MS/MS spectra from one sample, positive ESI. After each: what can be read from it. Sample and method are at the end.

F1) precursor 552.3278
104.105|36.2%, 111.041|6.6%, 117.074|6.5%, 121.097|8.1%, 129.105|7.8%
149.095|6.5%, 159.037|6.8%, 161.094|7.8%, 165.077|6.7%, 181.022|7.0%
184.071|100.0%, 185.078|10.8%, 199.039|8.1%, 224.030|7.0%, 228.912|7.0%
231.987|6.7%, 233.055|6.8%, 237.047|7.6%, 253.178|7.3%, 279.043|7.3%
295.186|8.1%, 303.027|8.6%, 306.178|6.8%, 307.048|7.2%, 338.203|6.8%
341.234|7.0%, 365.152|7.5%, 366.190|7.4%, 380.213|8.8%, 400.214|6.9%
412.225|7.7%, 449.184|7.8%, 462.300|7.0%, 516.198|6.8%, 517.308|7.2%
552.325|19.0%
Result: The ion is C26H51NO9P+. This scan alone may not settle the call. It comes off at 3.6 min.
Assigned peaks: 104.105 = C5H14NO+; 149.095 = C10H13O+; 161.094 = C11H13O+; 199.039 = C12H7O3+; 224.030 = C6H11NO6P+; 233.055 = C9H14O5P+; 253.178 = C15H25O3+; 295.186 = C17H27O4+; 552.325 = C26H51NO9P+ precursor

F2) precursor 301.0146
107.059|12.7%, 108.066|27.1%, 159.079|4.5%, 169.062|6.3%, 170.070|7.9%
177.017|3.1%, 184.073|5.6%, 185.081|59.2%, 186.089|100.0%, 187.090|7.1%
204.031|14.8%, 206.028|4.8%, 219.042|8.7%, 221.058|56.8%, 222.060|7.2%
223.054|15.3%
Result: Precursor loses SO3 to 221.058. Ranked ion formulas (unconfirmed): C10H10ClN4O3S+ 0.10. It comes off at 0.6 min.

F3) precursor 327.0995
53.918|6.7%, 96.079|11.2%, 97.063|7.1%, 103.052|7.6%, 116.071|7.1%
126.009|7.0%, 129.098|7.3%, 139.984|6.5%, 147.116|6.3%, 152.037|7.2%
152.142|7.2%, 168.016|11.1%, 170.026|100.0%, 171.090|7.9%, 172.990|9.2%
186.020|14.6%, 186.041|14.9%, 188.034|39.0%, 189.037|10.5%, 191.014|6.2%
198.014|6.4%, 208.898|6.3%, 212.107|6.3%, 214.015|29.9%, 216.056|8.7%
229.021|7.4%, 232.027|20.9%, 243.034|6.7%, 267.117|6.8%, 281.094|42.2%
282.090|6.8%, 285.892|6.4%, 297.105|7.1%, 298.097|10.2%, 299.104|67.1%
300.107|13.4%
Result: Precursor loses CO to 299.104, CH2O2 to 281.094. Ranked ion formulas (unconfirmed): C14H19N2O5S+ 0.74. Top candidate: [M+H]+ of C14H18N2O5S. Assuming C14H19N2O5S+: peaks explained: 299.104 C13H19N2O4S+, 281.094 C13H17N2O3S+, 232.027 C8H10NO5S+, 214.015 C8H8NO4S+, 191.014 C10H7O2S+, 188.034 C10H6NO3+, 186.041 C4H12NO5S+, 186.020 C7H8NO3S+, 172.990 C6H5O4S+, 171.090 C11H11N2+, 170.026 C7H8NO2S+, 152.037 C4H10NO3S+, 147.116 C11H15+, 97.063 C6H9O+. It comes off at 1.0 min.

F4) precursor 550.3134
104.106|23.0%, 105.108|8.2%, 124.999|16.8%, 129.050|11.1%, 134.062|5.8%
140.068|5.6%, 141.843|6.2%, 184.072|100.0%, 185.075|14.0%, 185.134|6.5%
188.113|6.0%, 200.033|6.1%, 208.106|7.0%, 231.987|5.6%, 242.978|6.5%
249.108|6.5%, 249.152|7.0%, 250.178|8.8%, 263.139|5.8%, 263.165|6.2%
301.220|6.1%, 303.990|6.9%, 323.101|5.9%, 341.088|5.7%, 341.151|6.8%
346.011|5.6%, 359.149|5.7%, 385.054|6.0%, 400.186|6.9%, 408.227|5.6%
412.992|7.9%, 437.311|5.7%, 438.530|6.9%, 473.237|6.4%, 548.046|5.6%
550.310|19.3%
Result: A weak lead: PC 18:1;O2, C26H50NO10P, [M+H-H2O]+. It comes off at 3.9 min.
Assigned peaks: 104.106 = C5H14NO+; 124.999 = C2H6O4P+; 200.033 = C11H6NO3+; 250.178 = C15H24NO2+; 263.139 = C12H24O4P+; 550.310 = C26H49NO9P+ precursor

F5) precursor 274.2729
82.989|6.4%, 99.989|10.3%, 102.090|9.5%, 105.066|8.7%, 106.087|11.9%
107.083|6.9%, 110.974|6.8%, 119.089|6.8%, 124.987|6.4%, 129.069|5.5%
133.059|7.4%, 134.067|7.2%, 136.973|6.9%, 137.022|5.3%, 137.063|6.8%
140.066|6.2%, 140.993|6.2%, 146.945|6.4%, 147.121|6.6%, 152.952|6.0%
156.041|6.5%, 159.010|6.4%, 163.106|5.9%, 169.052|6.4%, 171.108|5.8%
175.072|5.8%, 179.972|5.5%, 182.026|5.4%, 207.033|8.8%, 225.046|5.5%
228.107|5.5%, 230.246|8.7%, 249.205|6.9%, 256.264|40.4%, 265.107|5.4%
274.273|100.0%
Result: Best ion formula, uncertain: C16H36NO2+. It comes off at 4.2 min.

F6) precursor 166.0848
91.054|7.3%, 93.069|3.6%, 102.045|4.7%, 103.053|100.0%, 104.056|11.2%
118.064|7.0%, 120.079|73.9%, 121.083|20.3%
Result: [M+H]+ of C9H11NO2; best candidate, uncertain: Phenylalanine, NC(Cc1ccccc1)C(=O)O. It comes off at 0.5 min.
Ranked candidates for C9H11NO2 [M+H]+: Phenylalanine, NC(Cc1ccccc1)C(=O)O: 0.66; not listed: 0.34
Assigned peaks: 91.054 = C7H7+; 103.053 = C8H7+; 118.064 = C8H8N+; 120.079 = C8H10N+

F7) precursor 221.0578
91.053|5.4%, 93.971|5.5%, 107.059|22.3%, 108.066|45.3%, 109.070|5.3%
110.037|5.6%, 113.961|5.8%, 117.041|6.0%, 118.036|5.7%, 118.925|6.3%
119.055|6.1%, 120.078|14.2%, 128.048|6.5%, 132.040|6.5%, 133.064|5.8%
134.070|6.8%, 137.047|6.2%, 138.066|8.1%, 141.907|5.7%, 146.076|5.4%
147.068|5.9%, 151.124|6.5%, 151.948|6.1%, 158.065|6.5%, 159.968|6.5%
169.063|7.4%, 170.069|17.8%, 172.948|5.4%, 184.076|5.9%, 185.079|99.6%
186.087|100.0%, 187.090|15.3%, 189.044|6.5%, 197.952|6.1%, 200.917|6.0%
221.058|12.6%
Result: The ion is C10H10ClN4+. This scan alone may not settle the call. Much of the strong signal is not assigned to this ion. It comes off at 0.6 min.

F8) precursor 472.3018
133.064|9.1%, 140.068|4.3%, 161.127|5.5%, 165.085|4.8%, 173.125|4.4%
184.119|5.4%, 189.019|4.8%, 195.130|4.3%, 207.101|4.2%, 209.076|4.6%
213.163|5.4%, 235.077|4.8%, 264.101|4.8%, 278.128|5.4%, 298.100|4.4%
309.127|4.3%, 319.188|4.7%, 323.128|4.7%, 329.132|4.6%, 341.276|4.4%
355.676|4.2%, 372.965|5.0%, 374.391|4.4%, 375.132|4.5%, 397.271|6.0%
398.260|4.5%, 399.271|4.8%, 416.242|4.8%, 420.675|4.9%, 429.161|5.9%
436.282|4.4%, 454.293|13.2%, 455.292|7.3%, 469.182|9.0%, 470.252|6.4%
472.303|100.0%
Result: [M+Na]+ of C26H43NO5; a weak lead is Glycohyodeoxycholic acid, CC(CCC(=O)NCC(=O)O)C1CCC2C3CC(O)C4CC(O)CCC4(C)C3CCC12C or something close to it. It comes off at 4.2 min.

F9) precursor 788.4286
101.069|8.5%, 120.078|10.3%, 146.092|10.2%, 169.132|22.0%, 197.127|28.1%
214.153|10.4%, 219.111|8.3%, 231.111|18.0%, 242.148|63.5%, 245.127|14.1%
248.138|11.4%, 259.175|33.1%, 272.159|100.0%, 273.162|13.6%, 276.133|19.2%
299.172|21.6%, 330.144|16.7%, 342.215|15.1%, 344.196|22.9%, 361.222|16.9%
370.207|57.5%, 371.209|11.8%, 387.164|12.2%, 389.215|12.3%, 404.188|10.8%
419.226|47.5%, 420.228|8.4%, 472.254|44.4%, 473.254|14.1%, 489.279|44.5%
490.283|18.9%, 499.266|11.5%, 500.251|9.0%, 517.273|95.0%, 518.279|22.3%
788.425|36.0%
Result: Best ion formula, uncertain: C37H58N9O10+. It comes off at 2.8 min.
Assigned peaks: 101.069 = C4H9N2O+; 146.092 = C5H12N3O2+; 169.132 = C9H17N2O+; 197.127 = C10H17N2O2+; 219.111 = C12H15N2O2+; 242.148 = C11H20N3O3+; 245.127 = C14H17N2O2+; 248.138 = C13H18N3O2+; 259.175 = C11H23N4O3+; 276.133 = C14H18N3O3+; 788.425 = C37H58N9O10+ precursor

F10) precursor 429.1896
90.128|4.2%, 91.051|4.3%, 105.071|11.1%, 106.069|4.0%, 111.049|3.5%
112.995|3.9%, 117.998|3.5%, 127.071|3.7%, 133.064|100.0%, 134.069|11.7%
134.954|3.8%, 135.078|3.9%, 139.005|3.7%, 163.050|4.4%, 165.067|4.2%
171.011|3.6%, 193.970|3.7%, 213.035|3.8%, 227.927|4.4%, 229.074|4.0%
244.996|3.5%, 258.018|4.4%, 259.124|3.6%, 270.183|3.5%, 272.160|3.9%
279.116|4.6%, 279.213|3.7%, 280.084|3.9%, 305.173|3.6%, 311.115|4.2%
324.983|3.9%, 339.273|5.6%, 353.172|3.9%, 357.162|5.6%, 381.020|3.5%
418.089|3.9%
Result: Best ion formula, uncertain: C24H29O7+. It comes off at 3.8 min.
Assigned peaks: 105.071 = C8H9+; 133.064 = C9H9O+; 279.116 = C22H15+

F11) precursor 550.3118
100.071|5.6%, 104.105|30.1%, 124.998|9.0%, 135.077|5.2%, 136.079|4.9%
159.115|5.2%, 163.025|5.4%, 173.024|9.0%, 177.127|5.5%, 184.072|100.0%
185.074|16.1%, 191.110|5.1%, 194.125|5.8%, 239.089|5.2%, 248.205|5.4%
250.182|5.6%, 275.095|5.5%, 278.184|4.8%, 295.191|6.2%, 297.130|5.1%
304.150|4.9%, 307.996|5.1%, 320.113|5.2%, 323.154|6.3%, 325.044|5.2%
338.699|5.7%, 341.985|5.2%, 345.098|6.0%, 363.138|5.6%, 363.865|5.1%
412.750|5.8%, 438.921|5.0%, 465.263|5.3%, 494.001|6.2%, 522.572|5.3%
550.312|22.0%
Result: Best ion formula, uncertain: C26H49NO9P+. It comes off at 3.9 min.
Assigned peaks: 124.998 = C2H6O4P+; 159.115 = C12H15+; 177.127 = C12H17O+; 239.089 = C12H15O5+; 278.184 = C13H29NO3P+; 297.130 = C15H21O6+; 304.150 = C10H27NO7P+; 550.312 = C26H49NO9P+ precursor

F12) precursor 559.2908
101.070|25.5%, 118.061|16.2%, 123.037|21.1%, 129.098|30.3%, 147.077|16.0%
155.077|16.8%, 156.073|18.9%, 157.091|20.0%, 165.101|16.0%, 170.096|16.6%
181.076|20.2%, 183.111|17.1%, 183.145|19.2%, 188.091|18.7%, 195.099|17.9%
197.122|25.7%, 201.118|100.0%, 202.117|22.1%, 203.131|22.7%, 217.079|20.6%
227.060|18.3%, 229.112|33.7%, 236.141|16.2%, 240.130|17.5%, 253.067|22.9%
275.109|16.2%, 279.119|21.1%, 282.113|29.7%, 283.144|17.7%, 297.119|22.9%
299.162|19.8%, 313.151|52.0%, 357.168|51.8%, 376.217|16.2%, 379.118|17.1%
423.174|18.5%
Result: Fragments with one fitting formula: 170.096 C12H12N+, 101.070 C4H9N2O+. It comes off at 2.6 min.

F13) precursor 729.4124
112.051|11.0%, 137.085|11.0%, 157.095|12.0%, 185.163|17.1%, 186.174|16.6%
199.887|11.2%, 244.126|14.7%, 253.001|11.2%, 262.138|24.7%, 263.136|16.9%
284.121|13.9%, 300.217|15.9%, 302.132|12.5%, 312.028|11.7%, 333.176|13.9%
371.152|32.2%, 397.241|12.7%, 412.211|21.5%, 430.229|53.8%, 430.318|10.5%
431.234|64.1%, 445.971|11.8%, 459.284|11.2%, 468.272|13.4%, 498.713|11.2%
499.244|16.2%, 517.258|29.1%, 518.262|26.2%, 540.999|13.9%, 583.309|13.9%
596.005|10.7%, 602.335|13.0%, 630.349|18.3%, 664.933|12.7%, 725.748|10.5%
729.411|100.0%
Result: Best ion formula, uncertain: C32H57N8O11+. This scan alone may not settle the call. It comes off at 1.1 min.
Ranked candidates for C32H56N8O11 [M+H]+: CC(C)CC(NC(=O)C(N)C(C)C)C(=O)NC(CO)C(=O)N1CCCC1C(=O)NC(C)C(=O)NC(CC(=O)O)C(=O)NC(CCCCN)C(=O)O: 0.15; not listed: 0.85
Assigned peaks: 112.051 = C4H6N3O+; 412.211 = C13H30N7O8+; 468.272 = C17H38N7O8+; 499.244 = C16H35N8O10+; 602.335 = C27H48N5O10+; 729.411 = C32H57N8O11+ precursor

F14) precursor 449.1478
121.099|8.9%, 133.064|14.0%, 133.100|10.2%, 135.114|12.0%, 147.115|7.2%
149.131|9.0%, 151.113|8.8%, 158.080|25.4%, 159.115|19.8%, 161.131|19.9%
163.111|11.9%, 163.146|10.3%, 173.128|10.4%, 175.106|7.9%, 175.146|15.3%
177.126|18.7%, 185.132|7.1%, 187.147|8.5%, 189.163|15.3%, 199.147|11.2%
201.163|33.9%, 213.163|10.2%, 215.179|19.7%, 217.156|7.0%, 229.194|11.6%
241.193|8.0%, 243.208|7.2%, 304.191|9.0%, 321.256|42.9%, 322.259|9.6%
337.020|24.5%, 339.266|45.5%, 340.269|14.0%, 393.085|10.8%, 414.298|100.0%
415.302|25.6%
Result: Best ion formula, uncertain: C19H31O8P2+. This scan alone may not settle the call. Much of the strong signal is not assigned to this ion. It comes off at 4.1 min.

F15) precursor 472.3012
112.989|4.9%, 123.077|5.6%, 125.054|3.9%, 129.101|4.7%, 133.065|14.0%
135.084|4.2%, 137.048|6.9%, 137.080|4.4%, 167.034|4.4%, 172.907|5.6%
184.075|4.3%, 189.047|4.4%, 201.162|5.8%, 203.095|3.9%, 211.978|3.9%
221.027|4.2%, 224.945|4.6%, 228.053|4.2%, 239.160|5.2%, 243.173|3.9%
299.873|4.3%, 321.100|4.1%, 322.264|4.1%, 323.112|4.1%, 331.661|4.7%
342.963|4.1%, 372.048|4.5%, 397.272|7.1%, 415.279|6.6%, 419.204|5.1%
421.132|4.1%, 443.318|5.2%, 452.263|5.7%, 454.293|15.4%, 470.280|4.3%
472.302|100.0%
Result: Best ion formula, uncertain: C26H43NNaO5+. This scan alone may not settle the call. It comes off at 4.1 min.

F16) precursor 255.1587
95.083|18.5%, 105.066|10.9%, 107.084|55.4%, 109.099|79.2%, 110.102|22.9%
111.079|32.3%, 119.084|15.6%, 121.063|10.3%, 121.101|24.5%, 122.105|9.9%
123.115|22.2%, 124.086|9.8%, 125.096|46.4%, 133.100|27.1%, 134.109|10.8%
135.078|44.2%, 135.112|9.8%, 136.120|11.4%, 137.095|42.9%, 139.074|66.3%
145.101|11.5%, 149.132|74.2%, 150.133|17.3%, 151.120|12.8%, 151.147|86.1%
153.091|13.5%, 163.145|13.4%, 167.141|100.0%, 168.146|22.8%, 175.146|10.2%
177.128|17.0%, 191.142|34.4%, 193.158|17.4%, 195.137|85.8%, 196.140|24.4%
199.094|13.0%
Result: The ion is C14H23O4+. It comes off at 4.0 min.
Assigned peaks: 107.084 = C8H11+; 111.079 = C7H11O+; 119.084 = C9H11+; 121.101 = C9H13+; 123.115 = C9H15+; 125.096 = C8H13O+; 133.100 = C10H13+; 135.078 = C9H11O+; 137.095 = C9H13O+; 139.074 = C8H11O2+; 145.101 = C11H13+; 149.132 = C11H17+; 151.147 = C11H19+; 153.091 = C9H13O2+; 175.146 = C13H19+; 191.142 = C13H19O+; 193.158 = C13H21O+; 195.137 = C12H19O2+; 199.094 = C10H15O4+

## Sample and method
Organism or sample type: Homo sapiens
MS platform: maXis
Preparation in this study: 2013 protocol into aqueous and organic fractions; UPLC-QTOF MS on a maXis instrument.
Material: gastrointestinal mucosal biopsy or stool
Method: organic extract, maXis
Project: Human dataset
Accession: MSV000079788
